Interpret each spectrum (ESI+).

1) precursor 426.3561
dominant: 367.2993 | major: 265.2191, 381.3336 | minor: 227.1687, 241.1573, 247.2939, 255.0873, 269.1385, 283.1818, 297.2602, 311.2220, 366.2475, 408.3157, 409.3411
Ion formula probably C25H48NO4+. This scan alone may not settle the call. Much of the strong signal is not assigned to this ion. RT = 17.1 min

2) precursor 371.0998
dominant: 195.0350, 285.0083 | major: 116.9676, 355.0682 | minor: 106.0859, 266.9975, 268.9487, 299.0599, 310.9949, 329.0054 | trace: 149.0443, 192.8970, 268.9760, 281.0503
Reads as siloxane background ion. Estimated probability 0.95. RT = 17.8 min

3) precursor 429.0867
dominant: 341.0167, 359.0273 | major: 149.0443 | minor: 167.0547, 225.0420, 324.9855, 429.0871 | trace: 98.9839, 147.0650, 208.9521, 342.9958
Reads as siloxane background ion. Estimated probability 0.95. RT = 18.2 min

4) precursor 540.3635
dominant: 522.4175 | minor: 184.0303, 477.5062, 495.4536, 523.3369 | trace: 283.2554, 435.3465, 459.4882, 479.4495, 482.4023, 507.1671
The ion is C26H55NO8P+. This scan alone may not settle the call. Much of the strong signal is not assigned to this ion. RT = 17.2 min

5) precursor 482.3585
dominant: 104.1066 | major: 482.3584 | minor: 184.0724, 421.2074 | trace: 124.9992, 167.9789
Tentative formulas, best first: C24H53NO6P+ (79% of fragment height). Low-mass fragments fit 104.1066 C5H14NO+. Often a marker: 104.1066 (choline); isomers are possible. RT = 18.7 min

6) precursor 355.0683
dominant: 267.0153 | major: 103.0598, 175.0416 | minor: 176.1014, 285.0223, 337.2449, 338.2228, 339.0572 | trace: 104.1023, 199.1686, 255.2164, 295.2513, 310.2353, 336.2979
Reads as siloxane background ion. This scan alone may not settle the call. Estimated probability 0.93. RT = 17.8 min

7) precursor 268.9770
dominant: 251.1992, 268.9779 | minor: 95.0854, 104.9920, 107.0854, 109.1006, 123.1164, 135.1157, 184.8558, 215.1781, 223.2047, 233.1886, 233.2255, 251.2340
No confident match or formula. RT = 17.9 min

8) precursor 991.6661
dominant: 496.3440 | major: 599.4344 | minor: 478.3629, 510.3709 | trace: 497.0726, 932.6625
The ion is C48H101N2O14P2+. This scan alone may not settle the call. Estimated probability 0.97. RT = 16.0 min.
Assigned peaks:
  478.3629 C25H53NO5P+

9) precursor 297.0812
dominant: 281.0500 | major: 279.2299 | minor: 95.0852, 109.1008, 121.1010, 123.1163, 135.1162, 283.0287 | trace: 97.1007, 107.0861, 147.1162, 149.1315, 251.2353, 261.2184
Reads as siloxane background ion. This scan alone may not settle the call. Estimated probability 0.93. RT = 17.6 min

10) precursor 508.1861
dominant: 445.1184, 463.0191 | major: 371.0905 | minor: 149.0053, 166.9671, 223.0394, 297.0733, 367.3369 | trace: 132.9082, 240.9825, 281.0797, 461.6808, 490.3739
Reads as siloxane background ion. This scan alone may not settle the call. Estimated probability 0.93. RT = 17.5 min

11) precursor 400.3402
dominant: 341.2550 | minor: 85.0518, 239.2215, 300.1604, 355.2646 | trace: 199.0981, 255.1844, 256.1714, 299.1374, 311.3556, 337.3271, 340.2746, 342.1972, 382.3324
Ion formula probably C23H46NO4+. RT = 16.0 min

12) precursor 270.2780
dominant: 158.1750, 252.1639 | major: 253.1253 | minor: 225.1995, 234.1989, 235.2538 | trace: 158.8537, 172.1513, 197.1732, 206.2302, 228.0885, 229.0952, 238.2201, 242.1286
Ion formula probably C17H36NO+. Much of the strong signal is not assigned to this ion. RT = 18.9 min

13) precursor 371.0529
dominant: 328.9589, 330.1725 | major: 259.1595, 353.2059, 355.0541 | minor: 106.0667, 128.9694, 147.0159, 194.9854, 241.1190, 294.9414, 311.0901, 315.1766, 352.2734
Reads as metal adduct ion. This scan alone may not settle the call. Estimated probability 0.76. RT = 16.9 min

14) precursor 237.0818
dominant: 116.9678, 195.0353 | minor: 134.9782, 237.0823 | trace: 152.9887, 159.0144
Probably not a sample metabolite as such: calcium adduct ion, CaC8H21O3S+. Estimated probability 0.93. RT = 17.8 min

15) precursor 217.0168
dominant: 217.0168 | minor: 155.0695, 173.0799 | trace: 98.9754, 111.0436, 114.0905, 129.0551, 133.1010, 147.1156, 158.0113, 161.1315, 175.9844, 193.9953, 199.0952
Unassigned. RT = 16.7 min

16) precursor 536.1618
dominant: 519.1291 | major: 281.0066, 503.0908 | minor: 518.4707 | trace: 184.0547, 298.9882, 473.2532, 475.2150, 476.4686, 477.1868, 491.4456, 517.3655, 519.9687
Reads as siloxane background ion. This scan alone may not settle the call. Estimated probability 0.93. RT = 16.3 min

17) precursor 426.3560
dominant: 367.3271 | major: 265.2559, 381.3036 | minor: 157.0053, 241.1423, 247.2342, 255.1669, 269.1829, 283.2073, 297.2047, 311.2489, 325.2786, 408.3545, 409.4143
Ion formula probably C25H48NO4+. This scan alone may not settle the call. Much of the strong signal is not assigned to this ion. RT = 18.1 min

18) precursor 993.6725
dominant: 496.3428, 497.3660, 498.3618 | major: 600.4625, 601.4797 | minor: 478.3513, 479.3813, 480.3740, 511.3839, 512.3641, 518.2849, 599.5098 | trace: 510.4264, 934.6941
Ion formula probably C48H101N2O14P2+. The selected precursor is its M+2 isotope peak. Estimated probability 0.86. RT = 16.1 min

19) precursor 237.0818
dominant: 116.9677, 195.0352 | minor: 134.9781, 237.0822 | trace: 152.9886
Probably not a sample metabolite as such: calcium adduct ion, CaC8H21O3S+. Estimated probability 0.93. RT = 16.5 min

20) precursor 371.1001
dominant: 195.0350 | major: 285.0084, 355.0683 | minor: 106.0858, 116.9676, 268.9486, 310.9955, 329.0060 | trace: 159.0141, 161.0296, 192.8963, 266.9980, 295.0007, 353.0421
Reads as siloxane background ion. Estimated probability 0.95. RT = 18.9 min

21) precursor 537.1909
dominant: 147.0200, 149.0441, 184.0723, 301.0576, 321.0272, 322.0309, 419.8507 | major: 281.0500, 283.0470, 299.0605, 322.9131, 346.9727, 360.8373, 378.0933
Unassigned. RT = 18.8 min

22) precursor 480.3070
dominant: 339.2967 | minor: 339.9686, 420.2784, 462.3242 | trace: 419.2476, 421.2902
Ion formula probably C23H47NO7P+. This scan alone may not settle the call. RT = 16.3 min

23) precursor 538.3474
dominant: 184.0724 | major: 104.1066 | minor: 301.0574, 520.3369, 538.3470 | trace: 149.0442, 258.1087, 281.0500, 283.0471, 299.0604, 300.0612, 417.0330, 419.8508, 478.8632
Likely the lipid LPC 18:1;O (C26H52NO8P, [M+H]+). Estimated probability 0.88. RT = 17.1 min.
Assigned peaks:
  104.1066 C5H14NO+
  149.0442 C5H9O5+
  184.0724 C5H15NO4P+
  520.3369 C26H51NO7P+ (loss of H2O)
  538.3470 precursor

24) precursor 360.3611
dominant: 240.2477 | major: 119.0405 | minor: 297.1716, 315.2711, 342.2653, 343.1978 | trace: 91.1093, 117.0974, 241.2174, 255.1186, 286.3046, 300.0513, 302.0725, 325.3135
The ion is C25H46N+. This scan alone may not settle the call. Much of the strong signal is not assigned to this ion. RT = 18.0 min

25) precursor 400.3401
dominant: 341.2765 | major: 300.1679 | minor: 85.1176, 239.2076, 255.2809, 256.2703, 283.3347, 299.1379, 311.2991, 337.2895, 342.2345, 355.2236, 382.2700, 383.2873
Ion formula probably C23H46NO4+. Much of the strong signal is not assigned to this ion. RT = 18.2 min

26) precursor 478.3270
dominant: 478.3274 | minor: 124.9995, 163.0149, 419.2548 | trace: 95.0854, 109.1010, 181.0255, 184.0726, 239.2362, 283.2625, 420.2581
Likely the lipid LPC O-16:2 (C24H48NO6P, [M+H]+). Estimated probability 0.74. RT = 16.0 min.
Assigned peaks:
  124.9995 C2H6O4P+
  163.0149 C5H8O4P+
  181.0255 C5H10O5P+
  184.0726 C5H15NO4P+
  239.2362 C16H31O+
  283.2625 C18H35O2+
  419.2548 C21H40O6P+ (loss of C3H9N)
  478.3274 precursor

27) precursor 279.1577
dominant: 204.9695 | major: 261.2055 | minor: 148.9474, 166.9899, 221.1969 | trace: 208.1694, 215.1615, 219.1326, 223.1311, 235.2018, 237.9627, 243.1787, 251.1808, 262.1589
The ion is C16H23O4+. This scan alone may not settle the call. Much of the strong signal is not assigned to this ion. RT = 16.6 min

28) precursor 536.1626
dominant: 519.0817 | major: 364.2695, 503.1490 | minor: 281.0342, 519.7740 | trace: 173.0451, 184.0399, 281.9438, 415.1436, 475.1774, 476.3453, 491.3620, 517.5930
Reads as siloxane background ion. This scan alone may not settle the call. Estimated probability 0.93. RT = 18.4 min

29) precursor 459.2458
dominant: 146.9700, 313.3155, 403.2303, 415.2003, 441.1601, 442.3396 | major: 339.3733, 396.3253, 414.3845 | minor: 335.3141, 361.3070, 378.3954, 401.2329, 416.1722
Ion formula probably C21H41NaO7P+. This scan alone may not settle the call. Much of the strong signal is not assigned to this ion. RT = 16.4 min

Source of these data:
Source: Mus musculus
Instrument: LTQ Orbitrap Velos Pro
Time: 2 days
Method: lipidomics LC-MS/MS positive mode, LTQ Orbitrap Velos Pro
Material: lung
Project: Mouse lung lipidomics response to a wild type infectious clone of H7N9 Influenza virus and mutants
Keywords: omics, lipidomics, H7N9
